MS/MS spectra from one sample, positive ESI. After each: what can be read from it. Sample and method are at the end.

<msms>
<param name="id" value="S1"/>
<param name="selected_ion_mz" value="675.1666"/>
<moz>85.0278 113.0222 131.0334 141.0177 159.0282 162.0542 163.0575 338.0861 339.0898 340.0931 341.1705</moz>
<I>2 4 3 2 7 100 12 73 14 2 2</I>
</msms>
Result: Best ion formula, uncertain: C30H31N2O16+. RT = 166 s.
Peak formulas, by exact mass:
  m/z 338.0861 C15H16NO8+
  m/z 162.0542 C9H8NO2+
  m/z 159.0282 C6H7O5+
  m/z 113.0222 C5H5O3+

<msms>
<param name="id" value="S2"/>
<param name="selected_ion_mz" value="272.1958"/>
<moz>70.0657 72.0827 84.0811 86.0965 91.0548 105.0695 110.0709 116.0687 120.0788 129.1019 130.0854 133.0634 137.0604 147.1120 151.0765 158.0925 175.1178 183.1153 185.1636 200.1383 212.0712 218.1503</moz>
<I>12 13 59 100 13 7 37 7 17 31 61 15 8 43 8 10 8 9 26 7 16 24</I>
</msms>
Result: Best ion formula, uncertain: C13H26N3O3+. This spectrum alone may not be enough to confirm it. RT = 166 s.
Peak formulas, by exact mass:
  m/z 200.1383 C9H18N3O2+ (C4H8O lost)
  m/z 185.1636 C10H21N2O+ (C3H5NO2 lost)
  m/z 158.0925 C6H12N3O2+ (C7H14O lost)
  m/z 147.1120 C6H15N2O2+ (C7H11NO lost)
  m/z 133.0634 C9H9O+ (C4H17N3O2 lost)
  m/z 130.0854 C6H12NO2+ (C7H14N2O lost)
  m/z 129.1019 C6H13N2O+ (C7H13NO2 lost)
  m/z 110.0709 C5H8N3+ (C8H18O3 lost)
  m/z 105.0695 C8H9+ (C5H17N3O3 lost)
  m/z 91.0548 C7H7+ (C6H19N3O3 lost)
  m/z 86.0965 C5H12N+ (C8H14N2O3 lost)
  m/z 84.0811 C5H10N+ (C8H16N2O3 lost)
  m/z 70.0657 C4H8N+

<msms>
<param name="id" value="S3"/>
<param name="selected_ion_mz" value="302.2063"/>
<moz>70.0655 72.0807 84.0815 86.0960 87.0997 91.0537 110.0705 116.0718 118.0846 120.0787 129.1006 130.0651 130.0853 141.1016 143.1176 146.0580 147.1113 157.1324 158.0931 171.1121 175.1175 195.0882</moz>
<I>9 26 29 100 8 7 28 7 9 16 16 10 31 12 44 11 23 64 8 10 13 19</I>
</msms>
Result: Ion C14H28N3O4+, likely [M+H]+ of C14H27N3O4; structure open. This scan alone may not settle the call. RT = 167 s.
Chance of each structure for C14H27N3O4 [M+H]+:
  Ala-Leu-Val, CC(C)CC(NC(=O)C(C)N)C(=O)NC(C(=O)O)C(C)C: 0.11
  Ala-Ile-Val, CCC(C)C(NC(=O)C(C)N)C(=O)NC(C(=O)O)C(C)C: 0.10
  Leu-Ala-Val, CC(C)CC(N)C(=O)NC(C)C(=O)NC(C(=O)O)C(C)C: 0.03
  something else: 0.76
Peak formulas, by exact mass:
  m/z 171.1121 C8H15N2O2+ (C6H13NO2 lost)
  m/z 157.1324 C8H17N2O+ (C6H11NO3 lost)
  m/z 147.1113 C6H15N2O2+ (C8H13NO2 lost)
  m/z 143.1176 C7H15N2O+ (C7H13NO3 lost)
  m/z 141.1016 C7H13N2O+ (C7H15NO3 lost)
  m/z 130.0853 C6H12NO2+ (C8H16N2O2 lost)
  m/z 130.0651 C9H8N+ (C5H20N2O4 lost)
  m/z 110.0705 C5H8N3+ (C9H20O4 lost)
  m/z 91.0537 C7H7+
  m/z 86.0960 C5H12N+
  m/z 72.0807 C4H10N+
  m/z 70.0655 C4H8N+

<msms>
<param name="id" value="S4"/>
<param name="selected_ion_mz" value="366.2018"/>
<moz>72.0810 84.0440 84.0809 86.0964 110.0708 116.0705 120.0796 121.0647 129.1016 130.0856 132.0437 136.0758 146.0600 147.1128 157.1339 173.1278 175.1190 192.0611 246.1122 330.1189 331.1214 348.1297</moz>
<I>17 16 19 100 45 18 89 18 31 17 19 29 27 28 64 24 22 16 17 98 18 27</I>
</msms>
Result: Ion C18H28N3O5+, likely [M+H]+ of C18H27N3O5; structure open. RT = 168 s.
Peak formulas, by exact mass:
  m/z 246.1122 C14H16NO3+ (C4H12N2O2 lost)
  m/z 192.0611 C5H10N3O5+ (C13H18 lost)
  m/z 173.1278 C8H17N2O2+ (C10H11NO3 lost)
  m/z 157.1339 C8H17N2O+
  m/z 147.1128 C6H15N2O2+
  m/z 146.0600 C9H8NO+
  m/z 136.0758 C8H10NO+
  m/z 132.0437 C8H6NO+
  m/z 130.0856 C6H12NO2+
  m/z 129.1016 C6H13N2O+
  m/z 121.0647 C8H9O+
  m/z 116.0705 C5H10NO2+
  m/z 110.0708 C5H8N3+
  m/z 86.0964 C5H12N+
  m/z 84.0809 C5H10N+
  m/z 84.0440 C4H6NO+
  m/z 72.0810 C4H10N+

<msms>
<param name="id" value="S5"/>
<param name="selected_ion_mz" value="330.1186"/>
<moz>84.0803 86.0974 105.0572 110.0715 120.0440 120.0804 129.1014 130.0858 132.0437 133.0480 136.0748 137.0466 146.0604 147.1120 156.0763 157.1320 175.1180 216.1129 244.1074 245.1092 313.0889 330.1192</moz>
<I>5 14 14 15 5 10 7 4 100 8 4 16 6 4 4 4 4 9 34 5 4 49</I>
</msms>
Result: Ion C15H16N5O4+, likely [M+H]+ of C15H15N5O4; structure open. This scan alone may not settle the call. RT = 169 s.
Peak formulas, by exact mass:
  m/z 330.1192 precursor
  m/z 244.1074 C13H14N3O2+ (C2H2N2O2 lost)
  m/z 216.1129 C12H14N3O+ (C3H2N2O3 lost)
  m/z 146.0604 C9H8NO+ (C6H8N4O3 lost)
  m/z 137.0466 C7H7NO2+•
  m/z 136.0748 C8H10NO+ (C7H6N4O3 lost)
  m/z 132.0437 C8H6NO+ (C7H10N4O3 lost)
  m/z 120.0440 C7H6NO+
  m/z 110.0715 C5H8N3+
  m/z 105.0572 C7H7N+•
  m/z 84.0803 C5H10N+

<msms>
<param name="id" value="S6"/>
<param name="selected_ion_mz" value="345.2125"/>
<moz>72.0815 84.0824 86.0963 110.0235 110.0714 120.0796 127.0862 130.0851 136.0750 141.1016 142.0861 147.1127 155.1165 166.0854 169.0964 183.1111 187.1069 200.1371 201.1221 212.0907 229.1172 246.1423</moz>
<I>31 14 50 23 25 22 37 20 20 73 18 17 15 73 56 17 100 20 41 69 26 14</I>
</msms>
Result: Ion C15H29N4O5+, likely [M+H]+ of C15H28N4O5; structure open. RT = 170 s.
Chance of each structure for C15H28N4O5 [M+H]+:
  Val-Asn-Leu, CC(C)CC(NC(=O)C(CC(N)=O)NC(=O)C(N)C(C)C)C(=O)O: 0.15
  Val-Asn-Ile, CCC(C)C(NC(=O)C(CC(N)=O)NC(=O)C(N)C(C)C)C(=O)O: 0.05
  something else: 0.80
Peak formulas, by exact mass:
  m/z 229.1172 C10H17N2O4+ (C5H12N2O lost)
  m/z 212.0907 C10H14NO4+ (C5H15N3O lost)
  m/z 201.1221 C9H17N2O3+ (C6H12N2O2 lost)
  m/z 187.1069 C8H15N2O3+ (C7H14N2O2 lost)
  m/z 183.1111 C9H15N2O2+ (C6H14N2O3 lost)
  m/z 169.0964 C8H13N2O2+ (C7H16N2O3 lost)
  m/z 166.0854 C9H12NO2+ (C6H17N3O3 lost)
  m/z 155.1165 C8H15N2O+ (C7H14N2O4 lost)
  m/z 147.1127 C6H15N2O2+ (C9H14N2O3 lost)
  m/z 142.0861 C7H12NO2+
  m/z 141.1016 C7H13N2O+
  m/z 136.0750 C8H10NO+
  m/z 130.0851 C6H12NO2+
  m/z 127.0862 C6H11N2O+
  m/z 110.0714 C5H8N3+
  m/z 110.0235 C5H4NO2+
  m/z 86.0963 C5H12N+
  m/z 72.0815 C4H10N+

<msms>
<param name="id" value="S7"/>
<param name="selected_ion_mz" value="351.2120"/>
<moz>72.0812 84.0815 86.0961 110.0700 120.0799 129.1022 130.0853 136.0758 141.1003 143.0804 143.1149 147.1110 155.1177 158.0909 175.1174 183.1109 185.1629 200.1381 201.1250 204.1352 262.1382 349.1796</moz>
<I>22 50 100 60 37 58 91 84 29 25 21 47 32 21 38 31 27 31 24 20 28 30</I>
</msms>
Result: Small ions: 155.1177 C8H15N2O+, 143.0804 C6H11N2O2+, 129.1022 C6H13N2O+, 86.0961 C5H12N+. Often a marker: 86.0961 (leucine or isoleucine immonium); isomers are possible. RT = 171 s

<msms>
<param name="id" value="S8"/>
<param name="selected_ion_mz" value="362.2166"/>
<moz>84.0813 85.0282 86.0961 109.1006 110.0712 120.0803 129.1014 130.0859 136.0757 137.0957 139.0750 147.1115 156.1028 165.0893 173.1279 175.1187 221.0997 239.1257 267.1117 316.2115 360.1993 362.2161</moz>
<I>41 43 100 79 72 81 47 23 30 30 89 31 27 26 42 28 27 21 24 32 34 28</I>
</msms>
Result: Likely the lipid CAR 10:1;O3 (C17H31NO7, [M+H]+). This scan alone may not settle the call. RT = 171 s.
Peak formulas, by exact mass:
  m/z 362.2161 precursor
  m/z 316.2115 C16H30NO5+ (CH2O2 lost)
  m/z 139.0750 C8H11O2+
  m/z 137.0957 C9H13O+
  m/z 136.0757 C8H10NO+
  m/z 130.0859 C6H12NO2+
  m/z 109.1006 C8H13+
  m/z 86.0961 C5H12N+
  m/z 85.0282 C4H5O2+
  m/z 84.0813 C5H10N+

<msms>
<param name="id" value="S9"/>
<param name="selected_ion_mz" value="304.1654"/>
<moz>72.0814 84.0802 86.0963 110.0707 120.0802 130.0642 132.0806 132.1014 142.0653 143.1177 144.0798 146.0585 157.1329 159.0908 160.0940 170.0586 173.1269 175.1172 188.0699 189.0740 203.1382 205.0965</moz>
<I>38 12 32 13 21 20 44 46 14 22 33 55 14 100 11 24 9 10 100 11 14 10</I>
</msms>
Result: [M+H]+ of C16H21N3O3; a weak lead is Val-trp, CC(C)C(N)C(=O)NC(Cc1c[nH]c2ccccc12)C(=O)O or something close to it. RT = 172 s.
Chance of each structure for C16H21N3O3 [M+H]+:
  Val-trp, CC(C)C(N)C(=O)NC(Cc1c[nH]c2ccccc12)C(=O)O: 0.58
  2-(2-aminopentanoylamino)-3-(1H-indol-3-yl)propanoic acid, CCCC(N)C(=O)NC(Cc1c[nH]c2ccccc12)C(=O)O: 0.07
  tryptophylvaline, CC(C)C(NC(=O)C(N)Cc1c[nH]c2ccccc12)C(=O)O: 0.04
  something else: 0.31
Peak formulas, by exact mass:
  m/z 205.0965 C11H13N2O2+ (C5H9NO lost)
  m/z 188.0699 C11H10NO2+ (C5H12N2O lost)
  m/z 173.1269 C8H17N2O2+ (C8H5NO lost)
  m/z 170.0586 C11H8NO+ (C5H14N2O2 lost)
  m/z 159.0908 C10H11N2+ (C6H11NO3 lost)
  m/z 157.1329 C8H17N2O+ (C8H5NO2 lost)
  m/z 146.0585 C9H8NO+ (C7H14N2O2 lost)
  m/z 144.0798 C10H10N+ (C6H12N2O3 lost)
  m/z 143.1177 C7H15N2O+ (C9H7NO2 lost)
  m/z 142.0653 C10H8N+ (C6H14N2O3 lost)
  m/z 132.1014 C6H14NO2+ (C10H8N2O lost)
  m/z 132.0806 C9H10N+ (C7H12N2O3 lost)
  m/z 130.0642 C9H8N+ (C7H14N2O3 lost)
  m/z 110.0707 C5H8N3+ (C11H14O3 lost)
  m/z 86.0963 C5H12N+
  m/z 84.0802 C5H10N+
  m/z 72.0814 C4H10N+

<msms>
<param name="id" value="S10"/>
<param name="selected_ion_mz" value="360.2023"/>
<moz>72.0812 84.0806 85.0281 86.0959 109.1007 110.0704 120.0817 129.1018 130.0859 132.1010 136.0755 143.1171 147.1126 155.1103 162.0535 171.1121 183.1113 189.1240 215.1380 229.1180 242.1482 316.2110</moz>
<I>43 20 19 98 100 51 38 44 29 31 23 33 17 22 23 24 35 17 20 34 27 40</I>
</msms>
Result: Neutral losses: CO2 to 316.2110. Small ions: 171.1121 C8H15N2O2+, 147.1126 C6H15N2O2+, 143.1171 C7H15N2O+, 136.0755 C8H10NO+, 132.1010 C6H14NO2+, 130.0859 C6H12NO2+, 129.1018 C6H13N2O+, 110.0704 C5H8N3+, 109.1007 C8H13+, 86.0959 C5H12N+, 85.0281 C4H5O2+, 84.0806 C5H10N+. Often a marker: 136.0755 (tyrosine immonium), 110.0704 (histidine immonium), 86.0959 (leucine or isoleucine immonium); isomers are possible. Ranked ion formulas (unconfirmed): C18H26N5O3+ (score 0.16, explains 80%). RT = 173 s

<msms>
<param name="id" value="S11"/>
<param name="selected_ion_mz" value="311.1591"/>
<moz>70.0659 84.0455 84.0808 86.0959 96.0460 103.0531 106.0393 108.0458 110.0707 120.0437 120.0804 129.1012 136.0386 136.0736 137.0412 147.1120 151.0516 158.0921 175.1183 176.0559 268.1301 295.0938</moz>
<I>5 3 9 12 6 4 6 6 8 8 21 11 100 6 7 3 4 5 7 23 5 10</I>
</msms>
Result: Best ion formula, uncertain: C15H23N2O5+. This spectrum alone may not be enough to confirm it. RT = 175 s.
Peak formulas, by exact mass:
  m/z 136.0386 C7H6NO2+ (C8H17NO3 lost)
  m/z 129.1012 C6H13N2O+ (C9H10O4 lost)
  m/z 120.0437 C7H6NO+ (C8H17NO4 lost)
  m/z 86.0959 C5H12N+
  m/z 84.0808 C5H10N+
  m/z 70.0659 C4H8N+

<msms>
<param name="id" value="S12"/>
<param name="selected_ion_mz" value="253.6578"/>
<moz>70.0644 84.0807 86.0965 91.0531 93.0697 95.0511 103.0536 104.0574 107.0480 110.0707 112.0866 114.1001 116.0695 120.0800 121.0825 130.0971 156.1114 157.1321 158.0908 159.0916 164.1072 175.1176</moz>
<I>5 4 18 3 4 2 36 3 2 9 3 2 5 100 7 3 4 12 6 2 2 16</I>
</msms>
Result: No confident match or formula. RT = 175 s

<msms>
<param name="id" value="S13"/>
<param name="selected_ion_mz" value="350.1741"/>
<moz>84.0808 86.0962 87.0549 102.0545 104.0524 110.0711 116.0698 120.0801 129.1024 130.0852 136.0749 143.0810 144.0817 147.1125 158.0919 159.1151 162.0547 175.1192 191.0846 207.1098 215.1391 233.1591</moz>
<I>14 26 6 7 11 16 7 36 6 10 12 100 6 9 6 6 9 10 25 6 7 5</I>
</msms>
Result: [M+H]+ of C14H27N3O5S; a weak lead is Ser-Met-Leu, CSCCC(NC(=O)C(N)CO)C(=O)NC(CC(C)C)C(=O)O or something close to it. RT = 176 s.
Chance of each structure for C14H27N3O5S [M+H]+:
  Ser-Met-Leu, CSCCC(NC(=O)C(N)CO)C(=O)NC(CC(C)C)C(=O)O: 0.10
  Ser-Met-Ile, CCC(C)C(NC(=O)C(CCSC)NC(=O)C(N)CO)C(=O)O: 0.05
  something else: 0.85
Peak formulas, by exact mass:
  m/z 215.1391 C10H19N2O3+ (C4H9NO2S lost)
  m/z 191.0846 C7H15N2O2S+ (C7H13NO3 lost)
  m/z 162.0547 C9H8NO2+ (C5H20N2O3S lost)
  m/z 158.0919 C6H12N3O2+ (C8H16O3S lost)
  m/z 147.1125 C6H15N2O2+
  m/z 143.0810 C6H11N2O2+
  m/z 136.0749 C8H10NO+
  m/z 130.0852 C6H12NO2+
  m/z 129.1024 C6H13N2O+
  m/z 116.0698 C5H10NO2+
  m/z 110.0711 C5H8N3+
  m/z 104.0524 C4H10NS+
  m/z 102.0545 C4H8NO2+
  m/z 87.0549 C3H7N2O+
  m/z 86.0962 C5H12N+
  m/z 84.0808 C5H10N+

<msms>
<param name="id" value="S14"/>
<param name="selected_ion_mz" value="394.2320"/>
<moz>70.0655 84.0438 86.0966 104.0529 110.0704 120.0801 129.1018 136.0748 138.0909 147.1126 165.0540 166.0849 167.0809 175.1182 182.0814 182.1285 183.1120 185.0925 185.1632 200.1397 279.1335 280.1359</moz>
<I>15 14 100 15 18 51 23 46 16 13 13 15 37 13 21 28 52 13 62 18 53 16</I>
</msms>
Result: Best ion formula, uncertain: C20H32N3O5+. RT = 176 s.
Peak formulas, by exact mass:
  m/z 279.1335 C14H19N2O4+ (C6H13NO lost)
  m/z 185.1632 C10H21N2O+
  m/z 183.1120 C9H15N2O2+
  m/z 182.1285 C9H16N3O+
  m/z 182.0814 C9H12NO3+
  m/z 167.0809 C8H11N2O2+
  m/z 166.0849 C9H12NO2+
  m/z 165.0540 C9H9O3+
  m/z 147.1126 C6H15N2O2+
  m/z 138.0909 C8H12NO+
  m/z 136.0748 C8H10NO+
  m/z 129.1018 C6H13N2O+
  m/z 110.0704 C5H8N3+
  m/z 86.0966 C5H12N+
  m/z 84.0438 C4H6NO+
  m/z 70.0655 C4H8N+

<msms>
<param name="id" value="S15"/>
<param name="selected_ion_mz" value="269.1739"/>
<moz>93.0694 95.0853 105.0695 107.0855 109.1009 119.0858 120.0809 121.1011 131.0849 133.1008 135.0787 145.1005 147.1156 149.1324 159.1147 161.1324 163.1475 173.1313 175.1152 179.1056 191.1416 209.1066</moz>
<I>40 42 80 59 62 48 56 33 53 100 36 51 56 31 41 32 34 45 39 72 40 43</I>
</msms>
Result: Small ions: 163.1475 C12H19+, 161.1324 C12H17+, 149.1324 C11H17+, 133.1008 C10H13+, 121.1011 C9H13+, 109.1009 C8H13+, 107.0855 C8H11+, 105.0695 C8H9+, 95.0853 C7H11+, 93.0694 C7H9+. RT = 177 s

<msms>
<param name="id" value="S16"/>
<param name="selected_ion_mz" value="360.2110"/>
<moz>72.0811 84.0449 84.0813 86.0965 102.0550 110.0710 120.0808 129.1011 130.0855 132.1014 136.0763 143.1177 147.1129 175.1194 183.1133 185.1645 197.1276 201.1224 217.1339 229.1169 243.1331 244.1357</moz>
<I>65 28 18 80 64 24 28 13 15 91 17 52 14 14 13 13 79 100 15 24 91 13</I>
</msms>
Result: [M+H]+ of C16H29N3O6; a weak lead is Glu-Leu-Val, CC(C)CC(NC(=O)C(N)CCC(=O)O)C(=O)NC(C(=O)O)C(C)C or something close to it. RT = 178 s.
Chance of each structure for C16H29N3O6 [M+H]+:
  Val-Glu-Leu, CC(C)CC(NC(=O)C(CCC(=O)O)NC(=O)C(N)C(C)C)C(=O)O: 0.11
  Glu-Leu-Val, CC(C)CC(NC(=O)C(N)CCC(=O)O)C(=O)NC(C(=O)O)C(C)C: 0.06
  Val-Glu-Ile, CCC(C)C(NC(=O)C(CCC(=O)O)NC(=O)C(N)C(C)C)C(=O)O: 0.06
  Glu-Val-Leu, CC(C)CC(NC(=O)C(NC(=O)C(N)CCC(=O)O)C(C)C)C(=O)O: 0.04
  Glu-Ile-Val, CCC(C)C(NC(=O)C(N)CCC(=O)O)C(=O)NC(C(=O)O)C(C)C: 0.03
  something else: 0.70
Peak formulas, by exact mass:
  m/z 243.1331 C11H19N2O4+ (C5H11NO2 lost)
  m/z 229.1169 C10H17N2O4+ (C6H13NO2 lost)
  m/z 201.1224 C9H17N2O3+ (C7H13NO3 lost)
  m/z 197.1276 C10H17N2O2+ (C6H13NO4 lost)
  m/z 185.1645 C10H21N2O+ (C6H9NO5 lost)
  m/z 147.1129 C6H15N2O2+
  m/z 143.1177 C7H15N2O+
  m/z 132.1014 C6H14NO2+
  m/z 130.0855 C6H12NO2+
  m/z 129.1011 C6H13N2O+
  m/z 110.0710 C5H8N3+
  m/z 102.0550 C4H8NO2+
  m/z 86.0965 C5H12N+
  m/z 84.0813 C5H10N+
  m/z 84.0449 C4H6NO+
  m/z 72.0811 C4H10N+

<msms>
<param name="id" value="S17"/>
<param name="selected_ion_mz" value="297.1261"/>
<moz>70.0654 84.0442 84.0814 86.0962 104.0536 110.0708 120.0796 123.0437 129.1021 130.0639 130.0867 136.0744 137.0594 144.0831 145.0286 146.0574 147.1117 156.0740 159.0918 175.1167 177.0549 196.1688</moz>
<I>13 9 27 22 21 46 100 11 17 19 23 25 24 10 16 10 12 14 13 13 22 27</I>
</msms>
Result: Best ion formula, uncertain: C14H21N2O3S+. RT = 179 s.
Peak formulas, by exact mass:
  m/z 177.0549 C10H9O3+ (C4H12N2S lost)
  m/z 159.0918 C10H11N2+ (C4H10O3S lost)
  m/z 147.1117 C6H15N2O2+ (C8H6OS lost)
  m/z 145.0286 C9H5O2+ (C5H16N2OS lost)
  m/z 144.0831 C7H14NS+ (C7H7NO3 lost)
  m/z 137.0594 C8H9O2+ (C6H12N2OS lost)
  m/z 136.0744 C8H10NO+ (C6H11NO2S lost)
  m/z 130.0867 C6H12NO2+ (C8H9NOS lost)
  m/z 130.0639 C9H8N+ (C5H13NO3S lost)
  m/z 129.1021 C6H13N2O+ (C8H8O2S lost)
  m/z 123.0437 C7H7O2+ (C7H14N2OS lost)
  m/z 86.0962 C5H12N+
  m/z 84.0814 C5H10N+
  m/z 84.0442 C4H6NO+
  m/z 70.0654 C4H8N+

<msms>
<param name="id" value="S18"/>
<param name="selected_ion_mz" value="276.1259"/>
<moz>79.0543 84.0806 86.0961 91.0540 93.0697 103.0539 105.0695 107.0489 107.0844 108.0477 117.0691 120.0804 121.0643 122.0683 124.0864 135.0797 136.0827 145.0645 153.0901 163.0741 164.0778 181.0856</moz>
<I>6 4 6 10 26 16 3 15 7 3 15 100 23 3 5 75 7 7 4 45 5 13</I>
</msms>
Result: Best ion formula, uncertain: C12H22NO4S+. This spectrum alone may not be enough to confirm it. RT = 180 s.
Chance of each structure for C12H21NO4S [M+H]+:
  2-(7-carboxyheptyl)-1,3-thiazolidine-4-carboxylic acid, O=C(O)CCCCCCCC1NC(C(=O)O)CS1: 0.42
  something else: 0.58
Peak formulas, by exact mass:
  m/z 181.0856 C10H13O3+ (C2H9NOS lost)
  m/z 163.0741 C10H11O2+ (C2H11NO2S lost)
  m/z 153.0901 C9H13O2+ (C3H9NO2S lost)
  m/z 145.0645 C10H9O+ (C2H13NO3S lost)
  m/z 135.0797 C9H11O+ (C3H11NO3S lost)
  m/z 121.0643 C8H9O+ (C4H13NO3S lost)
  m/z 117.0691 C9H9+ (C3H13NO4S lost)
  m/z 107.0844 C8H11+ (C4H11NO4S lost)
  m/z 107.0489 C7H7O+ (C5H15NO3S lost)
  m/z 103.0539 C8H7+ (C4H15NO4S lost)
  m/z 93.0697 C7H9+ (C5H13NO4S lost)
  m/z 91.0540 C7H7+ (C5H15NO4S lost)
  m/z 86.0961 C5H12N+ (C7H10O4S lost)
  m/z 79.0543 C6H7+ (C6H15NO4S lost)

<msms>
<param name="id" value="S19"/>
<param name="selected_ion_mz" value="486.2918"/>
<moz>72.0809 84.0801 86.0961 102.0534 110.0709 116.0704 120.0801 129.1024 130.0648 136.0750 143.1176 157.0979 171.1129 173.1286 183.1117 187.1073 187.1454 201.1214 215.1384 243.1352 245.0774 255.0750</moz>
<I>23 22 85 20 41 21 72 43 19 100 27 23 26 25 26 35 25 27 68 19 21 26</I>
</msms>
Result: Ion C22H40N5O7+, likely [M+H]+ of C22H39N5O7; structure open. This scan alone may not settle the call. RT = 181 s.
Peak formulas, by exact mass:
  m/z 255.0750 C14H11N2O3+
  m/z 243.1352 C14H17N3O+•
  m/z 215.1384 C10H19N2O3+
  m/z 187.1073 C8H15N2O3+
  m/z 183.1117 C9H15N2O2+
  m/z 173.1286 C8H17N2O2+
  m/z 171.1129 C8H15N2O2+
  m/z 143.1176 C7H15N2O+
  m/z 136.0750 C8H10NO+
  m/z 130.0648 C9H8N+
  m/z 129.1024 C6H13N2O+
  m/z 116.0704 C5H10NO2+
  m/z 110.0709 C5H8N3+
  m/z 86.0961 C5H12N+
  m/z 84.0801 C5H10N+
  m/z 72.0809 C4H10N+

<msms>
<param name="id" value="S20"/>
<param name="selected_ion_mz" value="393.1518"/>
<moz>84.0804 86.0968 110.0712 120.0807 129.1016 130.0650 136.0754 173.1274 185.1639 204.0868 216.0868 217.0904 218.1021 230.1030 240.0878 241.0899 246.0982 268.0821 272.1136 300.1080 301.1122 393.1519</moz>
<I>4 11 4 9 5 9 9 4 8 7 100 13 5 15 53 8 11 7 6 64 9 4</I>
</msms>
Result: [M+H]+ of C16H20N6O6; best candidate, uncertain: COC(=O)NC(C(=O)OC)C(O)Cc1c(C)nc2n(C)c3nc[nH]c3c(=O)n12. RT = 182 s.
Chance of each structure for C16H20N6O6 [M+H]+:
  COC(=O)NC(C(=O)OC)C(O)Cc1c(C)nc2n(C)c3nc[nH]c3c(=O)n12: 0.63
  COC(=O)NC(CC(O)c1c(C)nc2n(C)c3nc[nH]c3c(=O)n12)C(=O)OC (in silico): 0.03
  something else: 0.34
Peak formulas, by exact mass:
  m/z 393.1519 precursor
  m/z 300.1080 C14H14N5O3+ (C2H7NO3 lost)
  m/z 272.1136 C13H14N5O2+ (C3H7NO4 lost)
  m/z 268.0821 C13H10N5O2+ (C3H11NO4 lost)
  m/z 246.0982 C11H12N5O2+ (C5H9NO4 lost)
  m/z 240.0878 C12H10N5O+ (C4H11NO5 lost)
  m/z 230.1030 C11H12N5O+ (C5H9NO5 lost)
  m/z 216.0868 C10H10N5O+ (C6H11NO5 lost)
  m/z 173.1274 C8H17N2O2+
  m/z 136.0754 C8H10NO+
  m/z 130.0650 C9H8N+
  m/z 129.1016 C6H13N2O+
  m/z 110.0712 C5H8N3+
  m/z 86.0968 C5H12N+

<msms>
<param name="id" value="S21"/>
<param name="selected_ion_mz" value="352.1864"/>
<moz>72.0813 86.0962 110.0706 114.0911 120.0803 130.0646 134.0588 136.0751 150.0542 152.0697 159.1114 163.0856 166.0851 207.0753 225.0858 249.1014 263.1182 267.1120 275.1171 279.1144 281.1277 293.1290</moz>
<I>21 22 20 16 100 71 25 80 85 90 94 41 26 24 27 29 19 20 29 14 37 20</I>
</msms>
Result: [M+H]+ of C17H25N3O5; a weak lead is Ser-Val-Phe, CC(C)C(NC(=O)C(N)CO)C(=O)NC(Cc1ccccc1)C(=O)O or something close to it. RT = 182 s.
Chance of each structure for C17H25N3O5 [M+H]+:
  Val-Ser-Phe, CC(C)C(N)C(=O)NC(CO)C(=O)NC(Cc1ccccc1)C(=O)O: 0.15
  Ser-Val-Phe, CC(C)C(NC(=O)C(N)CO)C(=O)NC(Cc1ccccc1)C(=O)O: 0.06
  something else: 0.79
Peak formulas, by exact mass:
  m/z 281.1277 C17H17N2O2+ (H9NO3 lost)
  m/z 267.1120 C16H15N2O2+ (CH11NO3 lost)
  m/z 249.1014 C16H13N2O+ (CH13NO4 lost)
  m/z 225.0858 C10H13N2O4+ (C7H13NO lost)
  m/z 207.0753 C10H11N2O3+ (C7H15NO2 lost)
  m/z 166.0851 C9H12NO2+ (C8H14N2O3 lost)
  m/z 163.0856 C9H11N2O+ (C8H15NO4 lost)
  m/z 159.1114 C7H15N2O2+ (C10H11NO3 lost)
  m/z 152.0697 C8H10NO2+
  m/z 150.0542 C8H8NO2+
  m/z 136.0751 C8H10NO+
  m/z 134.0588 C8H8NO+
  m/z 130.0646 C9H8N+
  m/z 114.0911 C6H12NO+
  m/z 110.0706 C5H8N3+
  m/z 86.0962 C5H12N+
  m/z 72.0813 C4H10N+

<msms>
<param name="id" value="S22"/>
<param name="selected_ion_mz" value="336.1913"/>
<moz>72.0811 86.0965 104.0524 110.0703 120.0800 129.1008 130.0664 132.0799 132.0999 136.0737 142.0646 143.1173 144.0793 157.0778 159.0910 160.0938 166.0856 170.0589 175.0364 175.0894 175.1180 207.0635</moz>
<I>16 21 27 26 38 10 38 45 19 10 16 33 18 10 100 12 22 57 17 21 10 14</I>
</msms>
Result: Ion C17H26N3O4+, likely [M+H]+ of C17H25N3O4; structure open. This scan alone may not settle the call. RT = 184 s.
Peak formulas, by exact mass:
  m/z 175.0364 C8H5N3O2+•
  m/z 170.0589 C11H8NO+ (C6H18N2O3 lost)
  m/z 166.0856 C9H12NO2+ (C8H14N2O2 lost)
  m/z 159.0910 C10H11N2+ (C7H15NO4 lost)
  m/z 144.0793 C10H10N+ (C7H16N2O4 lost)
  m/z 143.1173 C7H15N2O+ (C10H11NO3 lost)
  m/z 142.0646 C10H8N+ (C7H18N2O4 lost)
  m/z 132.0799 C9H10N+
  m/z 129.1008 C6H13N2O+
  m/z 110.0703 C5H8N3+
  m/z 86.0965 C5H12N+
  m/z 72.0811 C4H10N+

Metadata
Species: Mus musculus
Acquired on: maXis
Study design: Fecal metabolomics of mice to study how APE1 protects the digestive tract from DNA damage initiated by bacterial infection. Mouse groups (wild type, heterozygous, and other genotypes) were sampled at several weeks.
Preparation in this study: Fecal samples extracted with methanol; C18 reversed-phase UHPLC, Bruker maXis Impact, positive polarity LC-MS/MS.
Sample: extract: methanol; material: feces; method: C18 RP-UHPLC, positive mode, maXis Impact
Dataset: SEED Mouse Fecal
